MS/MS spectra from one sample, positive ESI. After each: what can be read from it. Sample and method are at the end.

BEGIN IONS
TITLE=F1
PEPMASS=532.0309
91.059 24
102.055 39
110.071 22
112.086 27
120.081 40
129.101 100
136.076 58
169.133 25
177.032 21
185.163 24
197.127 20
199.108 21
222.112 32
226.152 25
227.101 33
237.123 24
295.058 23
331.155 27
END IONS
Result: Fragments with one fitting formula: 102.055 C4H8NO2+. It comes off at 4.9 min.

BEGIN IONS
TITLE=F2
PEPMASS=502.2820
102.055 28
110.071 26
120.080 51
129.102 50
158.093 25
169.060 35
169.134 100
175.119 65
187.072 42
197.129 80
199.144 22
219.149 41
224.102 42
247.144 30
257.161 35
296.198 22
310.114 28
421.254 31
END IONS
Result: Fragments with one fitting formula: 102.055 C4H8NO2+. It comes off at 4.9 min.

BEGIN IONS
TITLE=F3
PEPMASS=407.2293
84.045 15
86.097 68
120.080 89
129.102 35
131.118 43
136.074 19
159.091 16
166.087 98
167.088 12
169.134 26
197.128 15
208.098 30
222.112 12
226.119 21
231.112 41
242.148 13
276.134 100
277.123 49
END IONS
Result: Likely formula C20H30N4O5 ([M+H]+, ion C20H31N4O5+). (p = 0.99). It comes off at 4.9 min.
Possible structures for C20H30N4O5 [M+H]+ (probability): Leu-Gln-Phe, CC(C)CC(N)C(=O)NC(CCC(N)=O)C(=O)NC(Cc1ccccc1)C(=O)O 0.07; Ile-Gln-Phe, CCC(C)C(N)C(=O)NC(CCC(N)=O)C(=O)NC(Cc1ccccc1)C(=O)O 0.07; not listed 0.86
Peaks: 84.045 C4H6NO+; 86.097 C5H12N+; 131.118 C6H15N2O+; 159.091 C10H11N2+; 166.087 C9H12NO2+; 169.134 C9H17N2O+; 197.128 C10H17N2O2+; 208.098 C11H14NO3+ loss of C9H17N3O2; 222.112 C12H16NO3+ loss of C8H15N3O2; 226.119 C10H16N3O3+ loss of C10H15NO2; 231.112 C13H15N2O2+ loss of C7H16N2O3; 276.134 C14H18N3O3+ loss of C6H13NO2

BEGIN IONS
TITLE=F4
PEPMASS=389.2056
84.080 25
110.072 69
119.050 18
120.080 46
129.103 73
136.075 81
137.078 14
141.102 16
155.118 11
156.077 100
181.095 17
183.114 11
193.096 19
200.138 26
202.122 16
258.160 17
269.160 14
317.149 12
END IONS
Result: Tentative composition C16H29N4O7+. The call may need more than this one scan. (p = 0.62). It comes off at 4.9 min.
Peaks: 84.080 C5H10N+; 110.072 C5H8N3+; 119.050 C8H7O+; 136.075 C8H10NO+; 141.102 C7H13N2O+; 155.118 C8H15N2O+; 156.077 C6H10N3O2+; 183.114 C9H15N2O2+; 200.138 C9H18N3O2+ loss of C7H11NO5; 258.160 C15H20N3O+ loss of CH9NO6

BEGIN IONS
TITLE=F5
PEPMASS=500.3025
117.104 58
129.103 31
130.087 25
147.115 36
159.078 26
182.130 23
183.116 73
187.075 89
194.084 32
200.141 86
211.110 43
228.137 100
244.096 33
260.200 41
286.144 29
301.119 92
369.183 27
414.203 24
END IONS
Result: Tentative composition C29H42NO6+. The call may need more than this one scan. (p = 0.70). It comes off at 4.8 min.
Peaks: 130.087 C6H12NO2+; 183.116 C14H15+; 187.075 C12H11O2+; 228.137 C15H18NO+; 244.096 C14H14NO3+; 260.200 C17H26NO+; 286.144 C17H20NO3+; 369.183 C26H25O2+ loss of C3H17NO4

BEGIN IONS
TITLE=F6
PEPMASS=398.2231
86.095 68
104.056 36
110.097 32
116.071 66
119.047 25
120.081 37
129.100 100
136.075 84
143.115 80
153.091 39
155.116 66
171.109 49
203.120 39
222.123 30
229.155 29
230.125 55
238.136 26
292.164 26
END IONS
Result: Fragments with one fitting formula: 116.071 C5H10NO2+, 110.097 C7H12N+, 86.095 C5H12N+. Commonly read as 86.095 (leucine or isoleucine immonium), though other structures fit. It comes off at 5.0 min.

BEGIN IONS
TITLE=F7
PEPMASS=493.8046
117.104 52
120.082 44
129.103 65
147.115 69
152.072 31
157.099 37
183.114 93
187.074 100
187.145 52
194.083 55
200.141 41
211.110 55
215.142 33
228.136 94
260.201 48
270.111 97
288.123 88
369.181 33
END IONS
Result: Fragments with one fitting formula: 117.104 C5H13N2O+. It comes off at 4.8 min.

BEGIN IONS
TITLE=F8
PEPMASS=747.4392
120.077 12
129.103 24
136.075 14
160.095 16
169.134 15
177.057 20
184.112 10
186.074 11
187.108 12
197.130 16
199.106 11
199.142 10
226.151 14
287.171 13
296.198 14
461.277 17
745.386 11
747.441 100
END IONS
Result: Likely formula C36H58N8O9 ([M+H]+, ion C36H59N8O9+). Likely class: Carboxylic acids and derivatives. This scan alone may not settle the call. (p = 0.88). It comes off at 4.8 min.
Peaks: 136.075 C8H10NO+; 169.134 C9H17N2O+; 184.112 C13H14N+; 187.108 C8H15N2O3+; 197.130 C10H17N2O2+; 226.151 C6H20N5O4+; 296.198 C15H26N3O3+; 747.441 C36H59N8O9+ (precursor)

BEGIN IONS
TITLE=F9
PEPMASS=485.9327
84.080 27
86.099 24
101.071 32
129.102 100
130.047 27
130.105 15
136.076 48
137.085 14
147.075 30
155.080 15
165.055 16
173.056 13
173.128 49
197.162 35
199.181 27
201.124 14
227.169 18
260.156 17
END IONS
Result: Fragments with one fitting formula: 101.071 C4H9N2O+, 84.080 C5H10N+. Commonly read as 84.080 (lysine or pipecolate immonium), though other structures fit. It comes off at 4.9 min.

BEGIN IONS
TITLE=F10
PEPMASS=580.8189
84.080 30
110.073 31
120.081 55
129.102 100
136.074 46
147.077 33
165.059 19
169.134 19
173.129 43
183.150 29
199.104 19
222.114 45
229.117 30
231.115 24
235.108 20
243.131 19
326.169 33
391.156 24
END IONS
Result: Fragments with one fitting formula: 84.080 C5H10N+. Commonly read as 84.080 (lysine or pipecolate immonium), though other structures fit. It comes off at 5.0 min.

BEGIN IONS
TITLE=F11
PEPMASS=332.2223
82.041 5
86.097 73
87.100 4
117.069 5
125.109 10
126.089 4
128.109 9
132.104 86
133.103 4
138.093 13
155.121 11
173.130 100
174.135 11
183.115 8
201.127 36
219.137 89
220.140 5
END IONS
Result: Tentative composition C20H30NO3+. This scan alone may not settle the call. Some main peaks are unassigned, so the spectrum may be mixed. It comes off at 4.8 min.

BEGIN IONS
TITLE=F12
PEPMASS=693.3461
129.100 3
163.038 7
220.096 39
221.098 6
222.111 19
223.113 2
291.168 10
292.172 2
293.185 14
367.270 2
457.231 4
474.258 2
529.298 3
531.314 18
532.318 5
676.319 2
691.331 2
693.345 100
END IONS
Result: Likely O=C(C=Cc1ccc(O)c(O)c1)NCCCN(CCCCNCCCNC(=O)CCc1ccc(O)c(O)c1)C(=O)CCc1ccc(O)c(O)c1 (C37H48N4O9, [M+H]+). (p = 0.70). It comes off at 5.0 min.
Possible structures for C37H48N4O9 [M+H]+ (probability): O=C(C=Cc1ccc(O)c(O)c1)NCCCN(CCCCNCCCNC(=O)CCc1ccc(O)c(O)c1)C(=O)CCc1ccc(O)c(O)c1 0.70; not listed 0.30
Peaks: 220.096 C12H14NO3+; 293.185 C16H25N2O3+ (piece *CCCCNCCCNC(=O)CCc1ccc(O)c(O)c1); 474.258 C25H36N3O6+; 676.319 C37H46N3O9+ loss of NH3; 693.345 C37H49N4O9+ (precursor)

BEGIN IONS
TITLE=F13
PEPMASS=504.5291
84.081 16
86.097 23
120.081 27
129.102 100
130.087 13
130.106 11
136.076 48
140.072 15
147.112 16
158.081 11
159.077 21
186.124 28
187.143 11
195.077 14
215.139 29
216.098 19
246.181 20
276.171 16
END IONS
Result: Fragments with one fitting formula: 147.112 C6H15N2O2+, 140.072 C7H10NO2+, 86.097 C5H12N+, 84.081 C5H10N+. Commonly read as 86.097 (leucine or isoleucine immonium), 84.081 (lysine or pipecolate immonium), though other structures fit. It comes off at 5.0 min.

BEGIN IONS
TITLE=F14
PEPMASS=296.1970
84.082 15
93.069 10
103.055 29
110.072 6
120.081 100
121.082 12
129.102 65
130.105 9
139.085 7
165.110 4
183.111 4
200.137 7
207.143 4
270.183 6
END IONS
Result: Tentative composition C15H26N3O3+. This scan alone may not settle the call. (p = 0.82). It comes off at 4.9 min.
Peaks: 84.082 C5H10N+; 93.069 C7H9+; 103.055 C8H7+ loss of C7H19N3O3; 110.072 C5H8N3+ loss of C10H18O3; 183.111 C9H15N2O2+ loss of C6H11NO; 270.183 C13H24N3O3+ loss of C2H2

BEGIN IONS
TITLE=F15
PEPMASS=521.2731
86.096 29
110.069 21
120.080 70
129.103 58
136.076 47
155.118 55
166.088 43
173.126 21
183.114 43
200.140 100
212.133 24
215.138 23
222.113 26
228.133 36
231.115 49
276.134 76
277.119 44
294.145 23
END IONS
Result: Fragments with one fitting formula: 86.096 C5H12N+. Commonly read as 86.096 (leucine or isoleucine immonium), though other structures fit. It comes off at 5.0 min.

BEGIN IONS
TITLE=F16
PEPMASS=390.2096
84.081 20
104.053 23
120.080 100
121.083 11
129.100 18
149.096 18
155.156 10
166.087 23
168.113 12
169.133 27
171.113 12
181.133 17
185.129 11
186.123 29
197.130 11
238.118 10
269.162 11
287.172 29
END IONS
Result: Fragments with one fitting formula: 84.081 C5H10N+. Commonly read as 84.081 (lysine or pipecolate immonium), though other structures fit. It comes off at 4.9 min.

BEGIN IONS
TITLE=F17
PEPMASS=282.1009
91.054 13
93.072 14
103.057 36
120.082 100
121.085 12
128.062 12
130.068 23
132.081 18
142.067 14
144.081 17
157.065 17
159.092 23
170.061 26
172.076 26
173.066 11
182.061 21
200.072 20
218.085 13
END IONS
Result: Losses from the precursor: CH2O2 + H2O to 218.085. Fragments with one fitting formula: 144.081 C10H10N+, 132.081 C9H10N+. It comes off at 4.8 min.

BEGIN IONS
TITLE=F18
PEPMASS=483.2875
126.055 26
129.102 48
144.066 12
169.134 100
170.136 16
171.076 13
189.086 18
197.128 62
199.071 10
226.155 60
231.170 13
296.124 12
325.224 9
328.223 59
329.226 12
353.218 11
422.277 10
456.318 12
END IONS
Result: Fragments with one fitting formula: 144.066 C6H10NO3+. It comes off at 4.8 min.

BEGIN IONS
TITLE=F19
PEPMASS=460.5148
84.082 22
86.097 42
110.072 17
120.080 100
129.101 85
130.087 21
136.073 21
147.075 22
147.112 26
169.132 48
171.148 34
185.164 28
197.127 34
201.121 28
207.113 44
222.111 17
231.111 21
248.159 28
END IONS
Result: Fragments with one fitting formula: 147.112 C6H15N2O2+, 86.097 C5H12N+, 84.082 C5H10N+. Commonly read as 86.097 (leucine or isoleucine immonium), 84.082 (lysine or pipecolate immonium), though other structures fit. It comes off at 5.0 min.

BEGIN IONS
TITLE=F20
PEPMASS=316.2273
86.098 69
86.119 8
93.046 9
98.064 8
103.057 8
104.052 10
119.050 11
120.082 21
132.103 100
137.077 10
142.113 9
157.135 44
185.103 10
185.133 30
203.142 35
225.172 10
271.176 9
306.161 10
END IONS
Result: Tentative composition C20H30NO2+. (p = 0.85). It comes off at 4.8 min.
Peaks: 86.098 C5H12N+; 119.050 C8H7O+ loss of C12H23NO; 132.103 C6H14NO2+ loss of C14H16; 185.133 C14H17+ loss of C6H13NO2; 203.142 C14H19O+ loss of C6H11NO

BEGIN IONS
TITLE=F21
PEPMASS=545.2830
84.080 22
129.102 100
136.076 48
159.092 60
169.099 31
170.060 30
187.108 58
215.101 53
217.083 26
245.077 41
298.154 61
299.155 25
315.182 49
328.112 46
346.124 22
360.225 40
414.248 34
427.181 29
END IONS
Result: Fragments with one fitting formula: 159.092 C10H11N2+, 84.080 C5H10N+. Commonly read as 159.092 (tryptophan immonium), 84.080 (lysine or pipecolate immonium), though other structures fit. It comes off at 4.8 min.

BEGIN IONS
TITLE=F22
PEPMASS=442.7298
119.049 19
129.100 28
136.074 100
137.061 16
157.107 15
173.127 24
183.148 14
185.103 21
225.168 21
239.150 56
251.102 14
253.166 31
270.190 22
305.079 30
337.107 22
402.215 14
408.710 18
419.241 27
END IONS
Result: Fragments with one fitting formula: 137.061 C8H9O2+. It comes off at 5.0 min.

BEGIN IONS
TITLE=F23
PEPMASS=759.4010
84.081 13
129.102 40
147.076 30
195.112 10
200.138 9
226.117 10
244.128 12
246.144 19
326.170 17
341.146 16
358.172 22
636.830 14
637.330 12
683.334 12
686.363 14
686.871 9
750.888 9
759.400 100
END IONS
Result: Fragments with one fitting formula: 147.076 C5H11N2O3+, 84.081 C5H10N+. Commonly read as 84.081 (lysine or pipecolate immonium), though other structures fit. It comes off at 4.9 min.

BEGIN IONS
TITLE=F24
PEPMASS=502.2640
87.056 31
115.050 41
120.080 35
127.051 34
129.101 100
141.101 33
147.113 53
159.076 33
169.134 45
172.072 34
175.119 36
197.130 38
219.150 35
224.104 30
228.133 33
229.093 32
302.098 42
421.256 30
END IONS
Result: Fragments with one fitting formula: 87.056 C3H7N2O+. It comes off at 4.9 min.

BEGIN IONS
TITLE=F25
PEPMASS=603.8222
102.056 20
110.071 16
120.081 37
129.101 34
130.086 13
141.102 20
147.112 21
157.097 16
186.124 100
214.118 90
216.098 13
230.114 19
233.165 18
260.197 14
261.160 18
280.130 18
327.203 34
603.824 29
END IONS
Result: Fragments with one fitting formula: 147.112 C6H15N2O2+, 102.056 C4H8NO2+. It comes off at 4.8 min.

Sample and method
Species: Solanum tuberosum
Instrument: maXis Impact
Study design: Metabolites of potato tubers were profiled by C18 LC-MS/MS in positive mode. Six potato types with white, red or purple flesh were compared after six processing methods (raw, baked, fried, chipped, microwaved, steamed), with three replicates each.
Sample: material: potato tuber; strain: Russet Burbank; treatment: Baked; method: C18 reversed-phase, positive polarity, maXis Impact; flesh color: White
Dataset: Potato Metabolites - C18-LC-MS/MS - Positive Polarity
Tags: Potato metabolites
